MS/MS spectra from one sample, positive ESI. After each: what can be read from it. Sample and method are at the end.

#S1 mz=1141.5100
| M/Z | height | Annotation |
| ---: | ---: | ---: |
| 81.034 | 69 | C5H5O+ |
| 85.029 | 32 |  |
| 95.049 | 107 | C6H7O+ |
| 99.044 | 151 | C5H7O2+ |
| 109.029 | 103 | C6H5O2+ |
| 111.044 | 69 | C6H7O2+ |
| 113.060 | 28 |  |
| 125.060 | 89 | C7H9O2+ |
| 127.076 | 35 |  |
| 141.055 | 197 | C7H9O3+ |
| 155.071 | 999 | C8H11O3+ |
| 159.066 | 34 |  |
| 173.081 | 89 | C8H13O4+ |
| 191.091 | 25 |  |
Result: Ion formula probably C48H85O30+. This ion alone may not settle the call. Retention 306 s.

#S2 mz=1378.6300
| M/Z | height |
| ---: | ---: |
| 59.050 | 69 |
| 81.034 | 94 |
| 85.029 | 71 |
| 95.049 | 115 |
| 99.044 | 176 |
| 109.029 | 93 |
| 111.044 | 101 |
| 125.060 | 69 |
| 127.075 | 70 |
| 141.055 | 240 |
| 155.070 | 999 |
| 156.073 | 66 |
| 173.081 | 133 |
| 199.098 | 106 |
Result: By mass alone: 155.070 C8H11O3+, 141.055 C7H9O3+, 127.075 C7H11O2+, 125.060 C7H9O2+, 111.044 C6H7O2+, 109.029 C6H5O2+, 99.044 C5H7O2+, 95.049 C6H7O+, 85.029 C4H5O2+, 81.034 C5H5O+, 59.050 C3H7O+. Retention 301 s.

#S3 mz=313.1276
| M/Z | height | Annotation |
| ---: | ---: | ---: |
| 71.049 | 358 | C4H7O+ |
| 75.044 | 594 | C3H7O2+ |
| 81.034 | 814 | C5H5O+ |
| 95.049 | 851 | C6H7O+ |
| 97.065 | 499 | C6H9O+ |
| 109.029 | 615 | C6H5O2+ |
| 111.044 | 999 | C6H7O2+ |
| 125.060 | 662 | C7H9O2+ loss of C8H12O5 |
| 137.060 | 355 | C8H9O2+ loss of C7H12O5 |
| 139.039 | 599 | C7H7O3+ loss of C8H14O4 |
| 141.055 | 609 | C7H9O3+ loss of C8H12O4 |
| 153.055 | 580 | C8H9O3+ loss of C7H12O4 |
| 155.070 | 697 | C8H11O3+ loss of C7H10O4 |
| 313.128 | 604 | C15H21O7+ (precursor) |
Result: Ion formula probably C15H21O7+. Retention 303 s.

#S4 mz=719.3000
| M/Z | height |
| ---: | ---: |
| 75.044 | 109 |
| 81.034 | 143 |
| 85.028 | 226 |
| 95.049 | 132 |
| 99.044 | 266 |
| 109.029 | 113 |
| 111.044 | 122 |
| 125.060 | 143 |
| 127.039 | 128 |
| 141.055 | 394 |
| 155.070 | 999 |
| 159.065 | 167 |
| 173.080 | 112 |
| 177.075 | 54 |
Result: By mass alone: 159.065 C7H11O4+, 155.070 C8H11O3+, 141.055 C7H9O3+, 127.039 C6H7O3+, 125.060 C7H9O2+, 111.044 C6H7O2+, 109.029 C6H5O2+, 99.044 C5H7O2+, 95.049 C6H7O+, 85.028 C4H5O2+, 81.034 C5H5O+, 75.044 C3H7O2+. Candidate ion formulas, none certain: C47H43O7+, score 0.17. Retention 301 s.

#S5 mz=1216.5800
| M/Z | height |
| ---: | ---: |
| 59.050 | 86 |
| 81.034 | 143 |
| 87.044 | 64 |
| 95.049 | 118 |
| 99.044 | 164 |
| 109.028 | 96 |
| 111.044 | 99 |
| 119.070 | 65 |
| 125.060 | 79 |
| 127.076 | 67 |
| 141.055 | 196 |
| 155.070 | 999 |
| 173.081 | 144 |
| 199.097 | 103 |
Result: By mass alone: 155.070 C8H11O3+, 141.055 C7H9O3+, 127.076 C7H11O2+, 125.060 C7H9O2+, 119.070 C5H11O3+, 111.044 C6H7O2+, 109.028 C6H5O2+, 99.044 C5H7O2+, 95.049 C6H7O+, 87.044 C4H7O2+, 81.034 C5H5O+, 59.050 C3H7O+. Retention 302 s.

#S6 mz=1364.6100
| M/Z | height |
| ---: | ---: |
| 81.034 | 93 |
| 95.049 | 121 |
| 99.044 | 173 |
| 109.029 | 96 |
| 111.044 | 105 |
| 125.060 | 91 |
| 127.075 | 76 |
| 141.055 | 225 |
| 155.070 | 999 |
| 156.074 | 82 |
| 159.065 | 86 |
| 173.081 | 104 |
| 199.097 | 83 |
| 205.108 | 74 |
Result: By mass alone: 155.070 C8H11O3+, 141.055 C7H9O3+, 127.075 C7H11O2+, 125.060 C7H9O2+, 111.044 C6H7O2+, 109.029 C6H5O2+, 99.044 C5H7O2+, 95.049 C6H7O+, 81.034 C5H5O+. Retention 298 s.

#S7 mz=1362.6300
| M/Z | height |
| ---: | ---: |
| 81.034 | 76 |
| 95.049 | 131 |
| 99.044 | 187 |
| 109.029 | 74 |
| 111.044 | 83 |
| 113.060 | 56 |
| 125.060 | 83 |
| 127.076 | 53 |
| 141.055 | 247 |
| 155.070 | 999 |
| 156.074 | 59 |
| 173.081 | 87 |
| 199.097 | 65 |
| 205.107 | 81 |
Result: By mass alone: 155.070 C8H11O3+, 141.055 C7H9O3+, 127.076 C7H11O2+, 125.060 C7H9O2+, 113.060 C6H9O2+, 111.044 C6H7O2+, 109.029 C6H5O2+, 99.044 C5H7O2+, 95.049 C6H7O+, 81.034 C5H5O+. Retention 300 s.

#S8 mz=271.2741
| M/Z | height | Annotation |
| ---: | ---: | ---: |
| 72.081 | 34 |  |
| 95.086 | 25 |  |
| 109.101 | 21 |  |
| 183.174 | 30 |  |
| 240.232 | 999 | C15H30NO+ loss of CH5N |
| 241.236 | 63 |  |
| 254.248 | 147 | C16H32NO+ loss of NH3 |
| 271.274 | 264 | C16H35N2O+ (precursor) |
Result: [M+H]+ of C16H34N2O; a weak lead is N-[3-(methylamino)propyl]dodecanamide, CCCCCCCCCCCC(=O)NCCCNC or something close to it. Retention 299 s.
Chance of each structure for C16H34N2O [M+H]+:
  N-[3-(methylamino)propyl]dodecanamide, CCCCCCCCCCCC(=O)NCCCNC (66%)
  none of these (34%)

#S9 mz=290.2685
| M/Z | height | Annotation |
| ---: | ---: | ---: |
| 56.050 | 35 | C3H6N+ |
| 57.070 | 41 | C4H9+ |
| 58.066 | 43 | C3H8N+ |
| 74.060 | 85 | C3H8NO+ |
| 79.054 | 34 | C6H7+ |
| 81.070 | 39 | C6H9+ |
| 88.076 | 111 | C4H10NO+ |
| 93.070 | 70 | C7H9+ loss of C9H27NO3 |
| 118.086 | 35 | C5H12NO2+ loss of C11H24O |
| 122.081 | 89 | C4H12NO3+ loss of C12H24 |
| 135.081 | 42 |  |
| 242.248 | 395 | C15H32NO+ loss of CH4O2 |
| 273.185 | 50 |  |
| 290.269 | 999 | C16H36NO3+ (precursor) |
Result: Ion C16H36NO3+, likely [M+H]+ of C16H35NO3; structure open. Class: Organonitrogen compounds. Retention 305 s.
Chance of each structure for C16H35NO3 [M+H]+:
  N,N-bis(2-hydroxyethyl)dodecan-1-amine oxide, CCCCCCCCCCCC[N+]([O-])(CCO)CCO (49%)
  none of these (51%)

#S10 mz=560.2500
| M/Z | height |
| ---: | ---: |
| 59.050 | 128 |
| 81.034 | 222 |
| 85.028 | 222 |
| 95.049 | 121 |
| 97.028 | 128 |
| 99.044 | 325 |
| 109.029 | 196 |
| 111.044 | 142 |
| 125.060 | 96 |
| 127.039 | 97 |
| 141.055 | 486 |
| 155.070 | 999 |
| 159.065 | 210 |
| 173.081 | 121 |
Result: Candidate ion formulas, none certain: C29H38NO10+, score 0.66. If right, neutral C29H34O10, [M+NH4]+. Assuming C29H38NO10+: main product ions: 173.081 C8H13O4+, 159.065 C7H11O4+, 155.070 C8H11O3+, 141.055 C7H9O3+, 127.039 C6H7O3+, 125.060 C7H9O2+, 111.044 C6H7O2+, 109.029 C6H5O2+, 99.044 C5H7O2+, 97.028 C5H5O2+, 95.049 C6H7O+, 85.028 C4H5O2+, 81.034 C5H5O+, 59.050 C3H7O+. Retention 299 s.

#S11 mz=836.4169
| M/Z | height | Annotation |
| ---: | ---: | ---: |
| 59.050 | 115 | C3H7O+ |
| 70.066 | 155 | C4H8N+ |
| 81.034 | 230 | C5H5O+ |
| 87.045 | 111 | C4H7O2+ |
| 99.044 | 268 | C5H7O2+ |
| 109.028 | 167 | C6H5O2+ |
| 113.060 | 129 | C6H9O2+ |
| 119.070 | 147 | C5H11O3+ |
| 125.060 | 125 | C7H9O2+ |
| 127.075 | 151 | C7H11O2+ |
| 141.055 | 296 | C7H9O3+ |
| 155.071 | 999 | C8H11O3+ |
| 173.081 | 235 | C8H13O4+ |
| 199.097 | 174 | C10H15O4+ |
Result: Ion formula probably C37H58N9O13+. The call may need more than this one scan. Retention 300 s.

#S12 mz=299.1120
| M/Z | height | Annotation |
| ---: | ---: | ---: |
| 69.034 | 247 | C4H5O+ |
| 71.050 | 352 | C4H7O+ |
| 81.034 | 966 | C5H5O+ |
| 85.029 | 180 | C4H5O2+ |
| 95.049 | 296 | C6H7O+ |
| 97.029 | 269 | C5H5O2+ |
| 99.044 | 365 | C5H7O2+ |
| 109.029 | 999 | C6H5O2+ loss of C8H14O5 |
| 111.044 | 561 | C6H7O2+ loss of C8H12O5 |
| 113.060 | 300 | C6H9O2+ loss of C8H10O5 |
| 123.044 | 217 | C7H7O2+ loss of C7H12O5 |
| 139.039 | 213 | C7H7O3+ loss of C7H12O4 |
| 141.055 | 644 | C7H9O3+ loss of C7H10O4 |
| 299.112 | 297 | C14H19O7+ (precursor) |
Result: Ion formula probably C14H19O7+. Retention 301 s.

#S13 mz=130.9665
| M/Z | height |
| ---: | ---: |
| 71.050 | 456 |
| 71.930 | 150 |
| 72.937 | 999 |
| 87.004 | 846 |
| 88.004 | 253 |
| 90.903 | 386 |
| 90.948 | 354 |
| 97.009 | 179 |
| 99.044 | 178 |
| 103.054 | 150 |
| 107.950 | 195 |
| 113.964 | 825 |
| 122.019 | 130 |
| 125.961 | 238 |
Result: Likely iron adduct ion: FeC2H5NO2+. Retention 301 s.

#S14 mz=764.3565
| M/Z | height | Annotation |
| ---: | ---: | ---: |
| 81.034 | 107 | C5H5O+ |
| 85.029 | 62 | C4H5O2+ |
| 95.049 | 133 | C6H7O+ |
| 99.044 | 186 | C5H7O2+ |
| 109.029 | 102 | C6H5O2+ |
| 111.044 | 68 | C6H7O2+ |
| 125.060 | 71 | C7H9O2+ |
| 127.039 | 50 | C6H7O3+ |
| 127.076 | 76 | C7H11O2+ |
| 141.055 | 199 | C7H9O3+ |
| 155.070 | 999 | C8H11O3+ |
| 159.065 | 87 | C7H11O4+ |
| 173.081 | 83 | C8H13O4+ |
| 191.091 | 55 | C8H15O5+ |
Result: Ion C31H58NO20+, likely [M+NH4]+ of C31H54O20; structure open. Retention 298 s.

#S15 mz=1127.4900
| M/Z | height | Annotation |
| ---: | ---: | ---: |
| 81.034 | 56 | C5H5O+ |
| 95.049 | 70 | C6H7O+ |
| 99.044 | 127 | C5H7O2+ |
| 109.029 | 75 | C6H5O2+ |
| 111.044 | 80 | C6H7O2+ |
| 113.060 | 52 | C6H9O2+ |
| 125.060 | 63 | C7H9O2+ |
| 127.075 | 52 | C7H11O2+ |
| 141.055 | 168 | C7H9O3+ |
| 155.070 | 999 | C8H11O3+ |
| 159.065 | 62 | C7H11O4+ |
| 173.082 | 83 | C8H13O4+ |
| 191.092 | 59 | C8H15O5+ |
| 205.107 | 53 | C9H17O5+ |
Result: [M+H]+ of C54H78O25; a weak lead is Demethyl chromomycin A4, COC(C(=O)C(O)C(C)O)C1Cc2cc3cc(OC4CC(OC5CC(O)C(OC)C(C)O5)C(OC(C)=O)C(C)O4)c(C)c(O)c3c(O)c2C(=O)C1OC1CC(OC2CC(OC3CC(C)(O)C(O)C(C)O3)C(O)C(C)O2)C(O)CO1 or something close to it. Retention 303 s.

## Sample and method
Species: Homo sapiens
Acquired on: Q Exactive
Preparation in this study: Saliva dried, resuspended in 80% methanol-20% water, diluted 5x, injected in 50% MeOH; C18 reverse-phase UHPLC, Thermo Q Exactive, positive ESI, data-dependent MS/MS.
Run details: material: saliva; time: waking; extract: 80% methanol
Study: SEED - Saliva Dataset
Repository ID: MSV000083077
